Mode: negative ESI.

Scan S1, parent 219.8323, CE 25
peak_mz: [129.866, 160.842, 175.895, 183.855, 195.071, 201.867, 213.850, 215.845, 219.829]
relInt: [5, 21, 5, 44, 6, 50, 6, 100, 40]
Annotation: Reads as inorganic or metal-containing ion. Estimated probability 0.80. It comes off at 0.5 min.

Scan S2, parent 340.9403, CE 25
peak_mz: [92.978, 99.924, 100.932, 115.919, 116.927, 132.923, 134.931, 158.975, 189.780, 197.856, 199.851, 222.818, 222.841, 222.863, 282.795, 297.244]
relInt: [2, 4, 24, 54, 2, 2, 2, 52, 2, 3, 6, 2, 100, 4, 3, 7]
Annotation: Reads as inorganic or metal-containing ion. Estimated probability 0.80. It comes off at 0.5 min.

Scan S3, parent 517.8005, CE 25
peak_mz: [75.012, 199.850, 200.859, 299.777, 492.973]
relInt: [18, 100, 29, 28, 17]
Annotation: Reads as inorganic or metal-containing ion. Estimated probability 0.65. It comes off at 0.5 min.

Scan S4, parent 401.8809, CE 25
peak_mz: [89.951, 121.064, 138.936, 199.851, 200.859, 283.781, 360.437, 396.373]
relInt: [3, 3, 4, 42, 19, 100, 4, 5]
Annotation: Reads as inorganic or metal-containing ion. Estimated probability 0.80. It comes off at 0.5 min.

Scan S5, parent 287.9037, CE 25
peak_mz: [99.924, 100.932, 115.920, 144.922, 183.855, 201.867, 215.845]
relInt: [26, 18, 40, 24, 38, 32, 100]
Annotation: Reads as inorganic or metal-containing ion. Estimated probability 0.80. It comes off at 0.5 min.

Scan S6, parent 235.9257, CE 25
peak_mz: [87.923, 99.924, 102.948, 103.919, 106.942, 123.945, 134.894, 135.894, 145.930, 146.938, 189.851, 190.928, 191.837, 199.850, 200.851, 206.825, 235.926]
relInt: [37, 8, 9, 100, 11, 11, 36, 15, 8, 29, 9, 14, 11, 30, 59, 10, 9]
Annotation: Reads as inorganic or metal-containing ion. Estimated probability 0.80. It comes off at 0.6 min.

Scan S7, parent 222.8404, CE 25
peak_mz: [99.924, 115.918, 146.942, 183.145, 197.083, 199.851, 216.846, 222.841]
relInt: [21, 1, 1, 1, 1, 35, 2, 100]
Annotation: Reads as inorganic or metal-containing ion. Estimated probability 0.80. It comes off at 0.6 min.

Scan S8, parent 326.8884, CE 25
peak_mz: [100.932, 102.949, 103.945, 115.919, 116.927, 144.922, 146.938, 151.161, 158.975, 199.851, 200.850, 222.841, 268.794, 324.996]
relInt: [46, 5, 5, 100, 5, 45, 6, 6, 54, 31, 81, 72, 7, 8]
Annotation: Reads as inorganic or metal-containing ion. Estimated probability 0.80. It comes off at 0.5 min.

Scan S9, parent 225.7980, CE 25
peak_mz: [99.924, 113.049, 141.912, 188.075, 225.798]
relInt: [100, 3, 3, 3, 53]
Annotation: Reads as inorganic or metal-containing ion. Estimated probability 0.65. It comes off at 0.5 min.

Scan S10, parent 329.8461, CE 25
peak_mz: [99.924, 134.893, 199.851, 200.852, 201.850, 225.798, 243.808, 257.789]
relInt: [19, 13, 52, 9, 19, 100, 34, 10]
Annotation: Reads as inorganic or metal-containing ion. Estimated probability 0.80. It comes off at 0.5 min.

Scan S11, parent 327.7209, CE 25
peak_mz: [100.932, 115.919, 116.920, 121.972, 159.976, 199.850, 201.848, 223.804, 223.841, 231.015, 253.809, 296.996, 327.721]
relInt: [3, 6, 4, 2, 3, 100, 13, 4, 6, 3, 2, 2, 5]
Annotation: Reads as inorganic or metal-containing ion. Estimated probability 0.80. It comes off at 0.5 min.

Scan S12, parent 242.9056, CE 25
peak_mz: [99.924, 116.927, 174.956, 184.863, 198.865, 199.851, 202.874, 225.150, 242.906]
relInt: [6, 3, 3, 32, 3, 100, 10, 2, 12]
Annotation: Reads as inorganic or metal-containing ion. Estimated probability 0.80. It comes off at 0.5 min.

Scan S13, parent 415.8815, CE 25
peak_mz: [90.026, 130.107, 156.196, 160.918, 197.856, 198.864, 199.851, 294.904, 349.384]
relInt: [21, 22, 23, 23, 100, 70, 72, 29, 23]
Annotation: Reads as inorganic or metal-containing ion. Estimated probability 0.80. It comes off at 0.6 min.

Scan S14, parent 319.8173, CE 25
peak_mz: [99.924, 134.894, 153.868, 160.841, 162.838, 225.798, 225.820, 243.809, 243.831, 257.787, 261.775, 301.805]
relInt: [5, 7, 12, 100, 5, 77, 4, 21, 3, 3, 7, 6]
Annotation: Reads as inorganic or metal-containing ion. Estimated probability 0.80. It comes off at 0.5 min.

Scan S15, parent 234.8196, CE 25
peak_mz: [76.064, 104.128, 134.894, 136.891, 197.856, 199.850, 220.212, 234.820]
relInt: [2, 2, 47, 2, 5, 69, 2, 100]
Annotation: Reads as inorganic or metal-containing ion. Estimated probability 0.80. It comes off at 0.5 min.

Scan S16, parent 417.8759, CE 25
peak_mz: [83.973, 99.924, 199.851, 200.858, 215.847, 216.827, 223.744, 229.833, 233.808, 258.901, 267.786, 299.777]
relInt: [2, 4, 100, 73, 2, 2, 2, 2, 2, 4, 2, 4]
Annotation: Reads as inorganic or metal-containing ion. Estimated probability 0.80. It comes off at 0.5 min.

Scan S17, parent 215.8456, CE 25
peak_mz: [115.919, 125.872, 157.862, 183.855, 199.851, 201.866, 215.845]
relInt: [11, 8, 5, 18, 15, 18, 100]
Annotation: Reads as inorganic or metal-containing ion. Estimated probability 0.80. It comes off at 0.5 min.

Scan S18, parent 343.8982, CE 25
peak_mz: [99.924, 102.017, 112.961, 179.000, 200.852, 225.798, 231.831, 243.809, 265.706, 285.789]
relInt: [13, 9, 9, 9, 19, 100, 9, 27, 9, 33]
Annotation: Reads as inorganic or metal-containing ion. Estimated probability 0.80. It comes off at 0.5 min.

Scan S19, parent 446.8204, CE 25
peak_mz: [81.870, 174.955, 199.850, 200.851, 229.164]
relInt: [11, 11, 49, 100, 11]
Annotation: Reads as inorganic or metal-containing ion. Estimated probability 0.65. It comes off at 0.5 min.

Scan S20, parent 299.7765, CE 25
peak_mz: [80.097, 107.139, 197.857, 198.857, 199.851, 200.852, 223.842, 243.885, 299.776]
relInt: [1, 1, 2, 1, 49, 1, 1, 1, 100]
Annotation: Reads as inorganic or metal-containing ion. Estimated probability 0.80. It comes off at 0.5 min.

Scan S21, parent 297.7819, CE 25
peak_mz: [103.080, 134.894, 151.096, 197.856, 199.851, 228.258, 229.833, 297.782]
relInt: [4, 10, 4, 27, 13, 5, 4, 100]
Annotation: Reads as inorganic or metal-containing ion. Estimated probability 0.80. It comes off at 0.6 min.

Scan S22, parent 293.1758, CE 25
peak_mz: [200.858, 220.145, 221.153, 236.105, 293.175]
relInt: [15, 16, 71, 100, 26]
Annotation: Ion formula C17H25O4-; adduct and structure open. This scan alone may not settle the call. It comes off at 0.5 min.

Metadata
Sample origin: Homo sapiens
MS platform: Thermo Q Exactive Orbitrap
Sample metadata: blank injection
Study design: Targeted lipidomics of RCC4 clear cell renal carcinoma cells comparing STBD1 knockdown with control shRNA cells. The study asks how STBD1 affects lipid composition and lipid droplet metabolism. Runs were acquired in positive and negative ion mode, with pooled QC runs.
Sample: medium: DMEM with 10% fetal bovine serum; strain: RCC4; genotype: control shRNA (shNC); material: renal cancer cells; extract: methanol-chloroform lipid extraction; method: negative ion mode
Data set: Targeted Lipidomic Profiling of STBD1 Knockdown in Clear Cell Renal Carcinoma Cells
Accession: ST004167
